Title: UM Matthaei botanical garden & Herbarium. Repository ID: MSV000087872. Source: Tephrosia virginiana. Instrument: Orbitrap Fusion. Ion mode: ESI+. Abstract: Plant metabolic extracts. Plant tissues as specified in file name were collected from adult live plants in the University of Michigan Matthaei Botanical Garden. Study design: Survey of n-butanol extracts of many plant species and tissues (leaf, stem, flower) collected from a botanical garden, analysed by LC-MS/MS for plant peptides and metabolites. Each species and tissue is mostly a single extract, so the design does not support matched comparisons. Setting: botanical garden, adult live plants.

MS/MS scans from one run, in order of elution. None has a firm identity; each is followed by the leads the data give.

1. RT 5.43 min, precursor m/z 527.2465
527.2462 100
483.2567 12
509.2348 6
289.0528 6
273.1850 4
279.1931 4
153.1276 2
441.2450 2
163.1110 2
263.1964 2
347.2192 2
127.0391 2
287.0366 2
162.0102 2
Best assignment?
Tentative composition C24H40NaO11+.
Fragment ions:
- 527.2462 C24H40NaO11+ precursor
- 509.2348 C24H38NaO10+ (loss of H2O)
- 483.2567 C23H40NaO9+ (loss of CO2)
- 441.2450 C21H38NaO8+ (loss of C3H2O3)
- 347.2192 C19H32NaO4+
- 289.0528 C9H14NaO9+
- 279.1931 C15H28NaO3+
- 273.1850 C18H25O2+
- 153.1276 C10H17O+
- 127.0391 C6H7O3+

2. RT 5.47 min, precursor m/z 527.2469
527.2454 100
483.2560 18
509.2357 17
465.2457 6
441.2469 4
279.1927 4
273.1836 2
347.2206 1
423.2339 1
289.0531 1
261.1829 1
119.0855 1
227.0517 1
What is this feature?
C24H40NaO11+; most likely C24H40O11 as [M+Na]+. No structure assigned.
Fragment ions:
- 527.2454 C24H40NaO11+ precursor
- 509.2357 C24H38NaO10+ (loss of H2O)
- 483.2560 C23H40NaO9+ (loss of CO2)
- 465.2457 C23H38NaO8+ (loss of CH2O3)
- 441.2469 C21H38NaO8+ (loss of C3H2O3)
- 347.2206 C19H32NaO4+
- 289.0531 C9H14NaO9+
- 279.1927 C15H28NaO3+
- 273.1836 C16H26NaO2+

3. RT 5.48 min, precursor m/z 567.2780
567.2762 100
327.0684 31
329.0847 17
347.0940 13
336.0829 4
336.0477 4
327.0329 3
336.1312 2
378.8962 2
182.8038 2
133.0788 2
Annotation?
Tentative composition C27H44NaO11+.
Fragment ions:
- 567.2762 C27H44NaO11+ precursor
- 336.0829 C14H17NaO8+•
- 329.0847 C12H18NaO9+
- 327.0684 C12H16NaO9+
- 327.0329 C11H12NaO10+

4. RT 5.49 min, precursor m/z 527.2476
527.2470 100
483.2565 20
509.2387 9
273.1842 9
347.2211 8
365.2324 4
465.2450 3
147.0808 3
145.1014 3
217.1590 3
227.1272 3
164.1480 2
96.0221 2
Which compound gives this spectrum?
The ion is C24H40NaO11+. A better scan would help confirm this.
Fragment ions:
- 527.2470 C24H40NaO11+ precursor
- 509.2387 C24H38NaO10+ (loss of H2O)
- 483.2565 C23H40NaO9+ (loss of CO2)
- 465.2450 C23H38NaO8+ (loss of CH2O3)
- 273.1842 C16H26NaO2+
- 227.1272 C10H20NaO4+
- 217.1590 C15H21O+
- 147.0808 C10H11O+
- 145.1014 C11H13+

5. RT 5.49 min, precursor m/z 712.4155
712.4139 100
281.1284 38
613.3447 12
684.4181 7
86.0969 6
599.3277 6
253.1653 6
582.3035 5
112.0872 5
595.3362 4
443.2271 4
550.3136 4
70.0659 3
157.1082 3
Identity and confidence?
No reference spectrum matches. No confident formula. By mass alone: 157.1082 C6H13N4O+, 112.0872 C5H10N3+, 86.0969 C5H12N+, 70.0659 C4H8N+.

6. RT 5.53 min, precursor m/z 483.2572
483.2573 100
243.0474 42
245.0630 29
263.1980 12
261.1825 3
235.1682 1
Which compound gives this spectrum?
Tentative composition C23H40NaO9+.
Fragment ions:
- 483.2573 C23H40NaO9+ precursor
- 263.1980 C15H28NaO2+
- 261.1825 C15H26NaO2+
- 245.0630 C8H14NaO7+
- 243.0474 C8H12NaO7+

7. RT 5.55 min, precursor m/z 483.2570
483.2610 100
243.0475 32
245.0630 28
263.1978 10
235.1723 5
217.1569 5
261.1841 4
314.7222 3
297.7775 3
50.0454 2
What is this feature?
Tentative composition C23H40NaO9+.
Fragment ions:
- 483.2610 C23H40NaO9+ precursor
- 263.1978 C15H28NaO2+
- 261.1841 C15H26NaO2+
- 245.0630 C8H14NaO7+
- 243.0475 C8H12NaO7+
- 217.1569 C13H22NaO+

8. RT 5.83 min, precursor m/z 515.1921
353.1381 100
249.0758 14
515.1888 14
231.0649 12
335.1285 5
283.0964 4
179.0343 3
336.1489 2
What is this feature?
Tentative composition C27H31O10+.
Fragment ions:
- 515.1888 C27H31O10+ precursor
- 353.1381 C21H21O5+
- 335.1285 C21H19O4+
- 249.0758 C13H13O5+
- 231.0649 C13H11O4+

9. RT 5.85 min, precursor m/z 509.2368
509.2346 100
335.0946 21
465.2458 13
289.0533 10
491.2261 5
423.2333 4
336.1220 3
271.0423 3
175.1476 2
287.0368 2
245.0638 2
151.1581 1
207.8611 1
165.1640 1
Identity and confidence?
C24H38NaO10+; most likely C24H38O10 as [M+Na]+. No structure assigned. A better scan would help confirm this.
Fragment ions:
- 509.2346 C24H38NaO10+ precursor
- 491.2261 C24H36NaO9+ (loss of H2O)
- 465.2458 C23H38NaO8+ (loss of CO2)
- 335.0946 C11H20NaO10+
- 289.0533 C9H14NaO9+
- 287.0368 C9H12NaO9+
- 271.0423 C9H12NaO8+
- 245.0638 C8H14NaO7+
- 165.1640 C12H21+

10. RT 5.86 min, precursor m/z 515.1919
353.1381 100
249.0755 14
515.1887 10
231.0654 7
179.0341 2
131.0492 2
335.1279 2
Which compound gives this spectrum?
Tentative composition C27H31O10+.
Fragment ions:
- 515.1887 C27H31O10+ precursor
- 353.1381 C21H21O5+
- 249.0755 C13H13O5+
- 231.0654 C13H11O4+

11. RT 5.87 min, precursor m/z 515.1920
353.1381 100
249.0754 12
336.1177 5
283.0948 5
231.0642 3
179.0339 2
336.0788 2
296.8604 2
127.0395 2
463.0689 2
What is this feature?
Tentative composition C27H31O10+.
Fragment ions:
- 353.1381 C21H21O5+
- 249.0754 C13H13O5+

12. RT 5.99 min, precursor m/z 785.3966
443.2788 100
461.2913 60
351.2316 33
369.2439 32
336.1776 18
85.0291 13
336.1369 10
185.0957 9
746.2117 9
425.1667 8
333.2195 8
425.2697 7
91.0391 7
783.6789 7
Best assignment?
Tentative composition C39H61O16+.
Fragment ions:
- 461.2913 C27H41O6+
- 443.2788 C27H39O5+
- 425.2697 C27H37O4+
- 425.1667 C17H29O12+
- 369.2439 C24H33O3+
- 351.2316 C24H31O2+
- 91.0391 C3H7O3+
- 85.0291 C4H5O2+

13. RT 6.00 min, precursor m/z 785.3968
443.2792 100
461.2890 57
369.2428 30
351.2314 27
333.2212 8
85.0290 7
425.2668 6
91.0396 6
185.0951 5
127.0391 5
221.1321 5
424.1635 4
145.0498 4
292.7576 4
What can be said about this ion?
Tentative composition C39H61O16+.
Fragment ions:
- 461.2890 C27H41O6+
- 443.2792 C27H39O5+
- 369.2428 C24H33O3+
- 351.2314 C24H31O2+
- 333.2212 C24H29O+
- 221.1321 C17H17+
- 145.0498 C6H9O4+
- 127.0391 C6H7O3+
- 91.0396 C3H7O3+
- 85.0290 C4H5O2+

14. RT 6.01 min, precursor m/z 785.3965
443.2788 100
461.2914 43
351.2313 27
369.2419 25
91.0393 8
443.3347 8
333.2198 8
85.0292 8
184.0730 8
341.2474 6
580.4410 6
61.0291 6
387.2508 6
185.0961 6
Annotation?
Tentative composition C39H61O16+. Class: Steroids and steroid derivatives.
Fragment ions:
- 461.2914 C27H41O6+
- 443.2788 C27H39O5+
- 369.2419 C24H33O3+
- 351.2313 C24H31O2+
- 341.2474 C23H33O2+
- 185.0961 C13H13O+
- 91.0393 C3H7O3+
- 85.0292 C4H5O2+
- 61.0291 C2H5O2+

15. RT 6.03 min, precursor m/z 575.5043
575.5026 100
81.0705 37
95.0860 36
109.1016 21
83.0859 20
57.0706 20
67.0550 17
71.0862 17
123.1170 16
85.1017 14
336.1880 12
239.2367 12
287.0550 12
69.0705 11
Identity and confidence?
C37H67O4+; most likely C37H68O5 as [M+H-H2O]+. No structure assigned.
Fragment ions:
- 575.5026 C37H67O4+ precursor
- 239.2367 C16H31O+
- 123.1170 C9H15+
- 109.1016 C8H13+
- 95.0860 C7H11+
- 85.1017 C6H13+
- 83.0859 C6H11+
- 81.0705 C6H9+
- 71.0862 C5H11+
- 69.0705 C5H9+
- 67.0550 C5H7+
- 57.0706 C4H9+

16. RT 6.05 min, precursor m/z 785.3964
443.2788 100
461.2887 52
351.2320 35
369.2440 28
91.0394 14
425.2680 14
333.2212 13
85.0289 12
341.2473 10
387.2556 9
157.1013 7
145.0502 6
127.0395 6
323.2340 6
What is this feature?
Tentative composition C39H61O16+. Class: Steroids and steroid derivatives.
Fragment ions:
- 443.2788 C27H39O5+
- 425.2680 C27H37O4+
- 387.2556 C24H35O4+
- 369.2440 C24H33O3+
- 351.2320 C24H31O2+
- 341.2473 C23H33O2+
- 333.2212 C24H29O+
- 157.1013 C12H13+
- 145.0502 C6H9O4+
- 127.0395 C6H7O3+
- 91.0394 C3H7O3+
- 85.0289 C4H5O2+

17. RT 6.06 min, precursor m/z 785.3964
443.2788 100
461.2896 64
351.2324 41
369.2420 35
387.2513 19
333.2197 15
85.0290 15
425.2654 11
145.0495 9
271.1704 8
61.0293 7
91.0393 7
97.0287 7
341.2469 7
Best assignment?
Tentative composition C39H61O16+.
Fragment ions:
- 461.2896 C27H41O6+
- 443.2788 C27H39O5+
- 369.2420 C24H33O3+
- 351.2324 C24H31O2+
- 341.2469 C23H33O2+
- 271.1704 C18H23O2+
- 145.0495 C6H9O4+
- 97.0287 C5H5O2+
- 91.0393 C3H7O3+
- 85.0290 C4H5O2+
- 61.0293 C2H5O2+

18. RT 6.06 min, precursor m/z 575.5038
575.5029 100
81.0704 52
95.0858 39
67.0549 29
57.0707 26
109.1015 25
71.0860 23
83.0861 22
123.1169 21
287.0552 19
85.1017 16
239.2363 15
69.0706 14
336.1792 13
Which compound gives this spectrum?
C37H67O4+; most likely C37H68O5 as [M+H-H2O]+. No structure assigned.
Fragment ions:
- 575.5029 C37H67O4+ precursor
- 123.1169 C9H15+
- 109.1015 C8H13+
- 95.0858 C7H11+
- 85.1017 C6H13+
- 83.0861 C6H11+
- 81.0704 C6H9+
- 71.0860 C5H11+
- 69.0706 C5H9+
- 67.0549 C5H7+
- 57.0707 C4H9+

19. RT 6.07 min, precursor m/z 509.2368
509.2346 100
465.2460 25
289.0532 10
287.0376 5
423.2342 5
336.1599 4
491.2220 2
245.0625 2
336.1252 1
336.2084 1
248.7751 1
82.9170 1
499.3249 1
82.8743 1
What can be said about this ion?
C24H38NaO10+; most likely C24H38O10 as [M+Na]+. No structure assigned. A better scan would help confirm this.
Fragment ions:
- 509.2346 C24H38NaO10+ precursor
- 465.2460 C23H38NaO8+ (loss of CO2)
- 289.0532 C9H14NaO9+
- 287.0376 C9H12NaO9+

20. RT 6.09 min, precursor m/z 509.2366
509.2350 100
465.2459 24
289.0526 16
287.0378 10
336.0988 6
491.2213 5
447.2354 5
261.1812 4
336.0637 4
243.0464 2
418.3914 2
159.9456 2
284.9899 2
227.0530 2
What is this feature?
C24H38NaO10+; most likely C24H38O10 as [M+Na]+. No structure assigned. A better scan would help confirm this.
Fragment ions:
- 509.2350 C24H38NaO10+ precursor
- 465.2459 C23H38NaO8+ (loss of CO2)
- 447.2354 C23H36NaO7+ (loss of CH2O3)
- 289.0526 C9H14NaO9+
- 287.0378 C9H12NaO9+
- 227.0530 C8H12NaO6+

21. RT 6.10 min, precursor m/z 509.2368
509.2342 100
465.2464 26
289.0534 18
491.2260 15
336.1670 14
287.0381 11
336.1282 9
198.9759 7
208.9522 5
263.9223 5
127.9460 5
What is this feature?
C24H38NaO10+; most likely C24H38O10 as [M+Na]+. No structure assigned. A better scan would help confirm this.
Fragment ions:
- 509.2342 C24H38NaO10+ precursor
- 491.2260 C24H36NaO9+ (loss of H2O)
- 465.2464 C23H38NaO8+ (loss of CO2)
- 289.0534 C9H14NaO9+
- 287.0381 C9H12NaO9+

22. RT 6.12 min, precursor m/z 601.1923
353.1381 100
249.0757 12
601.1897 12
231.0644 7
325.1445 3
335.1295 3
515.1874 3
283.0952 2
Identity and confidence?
Tentative composition C28H34NaO13+. Another ion of the same compound would help confirm this.
Fragment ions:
- 601.1897 C28H34NaO13+ precursor
- 249.0757 C13H13O5+
- 231.0644 C11H12NaO4+

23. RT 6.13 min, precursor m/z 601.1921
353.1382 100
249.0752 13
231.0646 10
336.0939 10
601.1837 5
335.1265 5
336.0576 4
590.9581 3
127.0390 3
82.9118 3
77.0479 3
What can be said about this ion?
C28H34NaO13+; most likely C28H34O13 as [M+Na]+. No structure assigned. Another ion of the same compound would help confirm this.
Fragment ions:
- 335.1265 C19H20NaO4+
- 249.0752 C11H14NaO5+
- 231.0646 C11H12NaO4+

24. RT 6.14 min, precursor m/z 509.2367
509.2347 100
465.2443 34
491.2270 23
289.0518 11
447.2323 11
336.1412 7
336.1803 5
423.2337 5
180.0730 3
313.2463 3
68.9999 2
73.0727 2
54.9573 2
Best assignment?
Tentative composition C24H38NaO10+. A better scan would help confirm this.

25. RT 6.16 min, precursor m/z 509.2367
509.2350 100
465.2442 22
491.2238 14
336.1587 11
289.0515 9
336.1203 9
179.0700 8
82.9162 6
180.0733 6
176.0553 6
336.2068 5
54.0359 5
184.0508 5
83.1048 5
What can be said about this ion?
Tentative composition C24H38NaO10+. A better scan would help confirm this.

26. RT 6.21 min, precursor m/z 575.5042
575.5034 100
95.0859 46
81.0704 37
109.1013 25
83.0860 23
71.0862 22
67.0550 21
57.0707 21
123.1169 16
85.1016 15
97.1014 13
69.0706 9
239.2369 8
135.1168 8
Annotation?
C37H67O4+; most likely C37H68O5 as [M+H-H2O]+. No structure assigned.
Fragment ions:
- 575.5034 C37H67O4+ precursor
- 239.2369 C16H31O+
- 135.1168 C10H15+
- 123.1169 C9H15+
- 109.1013 C8H13+
- 97.1014 C7H13+
- 95.0859 C7H11+
- 85.1016 C6H13+
- 83.0860 C6H11+
- 81.0704 C6H9+
- 71.0862 C5H11+
- 69.0706 C5H9+
- 67.0550 C5H7+
- 57.0707 C4H9+

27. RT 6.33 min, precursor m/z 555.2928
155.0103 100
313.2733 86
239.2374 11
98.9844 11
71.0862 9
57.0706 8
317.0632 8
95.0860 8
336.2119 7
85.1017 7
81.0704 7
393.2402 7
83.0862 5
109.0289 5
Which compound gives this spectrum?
A weak lead: LPI 16:0, C25H49O12P, [M+H-H2O]+.
Fragment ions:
- 393.2402 C19H38O6P+
- 317.0632 C9H18O10P+
- 313.2733 C19H37O3+
- 239.2374 C16H31O+
- 155.0103 C3H8O5P+
- 109.0289 C6H5O2+
- 98.9844 H4O4P+
- 95.0860 C7H11+
- 85.1017 C6H13+
- 83.0862 C6H11+
- 81.0704 C6H9+
- 71.0862 C5H11+
- 57.0706 C4H9+

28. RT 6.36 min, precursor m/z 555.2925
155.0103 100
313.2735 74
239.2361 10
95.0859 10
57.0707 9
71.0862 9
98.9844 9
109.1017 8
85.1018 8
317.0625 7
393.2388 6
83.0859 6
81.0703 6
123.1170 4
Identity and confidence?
A weak lead: LPI 16:0, C25H49O12P, [M+H-H2O]+.
Fragment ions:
- 313.2735 C19H37O3+
- 155.0103 C3H8O5P+
- 123.1170 C9H15+
- 109.1017 C8H13+
- 98.9844 H4O4P+
- 95.0859 C7H11+
- 85.1018 C6H13+
- 83.0859 C6H11+
- 81.0703 C6H9+
- 71.0862 C5H11+
- 57.0707 C4H9+

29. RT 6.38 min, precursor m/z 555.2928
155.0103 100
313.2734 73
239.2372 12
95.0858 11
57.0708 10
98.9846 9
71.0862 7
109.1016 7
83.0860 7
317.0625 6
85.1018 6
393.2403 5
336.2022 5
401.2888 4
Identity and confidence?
A weak lead: LPI 16:0, C25H49O12P, [M+H-H2O]+.
Fragment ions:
- 393.2403 C19H38O6P+
- 313.2734 C19H37O3+
- 239.2372 C16H31O+
- 155.0103 C3H8O5P+
- 109.1016 C8H13+
- 98.9846 H4O4P+
- 95.0858 C7H11+
- 85.1018 C6H13+
- 83.0860 C6H11+
- 71.0862 C5H11+
- 57.0708 C4H9+
